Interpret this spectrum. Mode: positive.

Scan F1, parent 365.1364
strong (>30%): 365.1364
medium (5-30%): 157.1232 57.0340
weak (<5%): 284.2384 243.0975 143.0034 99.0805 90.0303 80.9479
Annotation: Tentative composition C20H22NaO5+. This scan alone may not settle the call. Retention time: 3.3 min.
Fragment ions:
365.1364 = C20H22NaO5+ (precursor)
157.1232 = C9H17O2+
99.0805 = C6H11O+
57.0340 = C3H5O+

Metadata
Instrument: Q Exactive
Study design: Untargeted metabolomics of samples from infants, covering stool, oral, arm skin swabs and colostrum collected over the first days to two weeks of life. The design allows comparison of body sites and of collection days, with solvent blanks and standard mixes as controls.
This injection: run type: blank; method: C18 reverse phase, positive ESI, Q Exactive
Keywords: SEED, untargeted metabolomics, fecal
MassIVE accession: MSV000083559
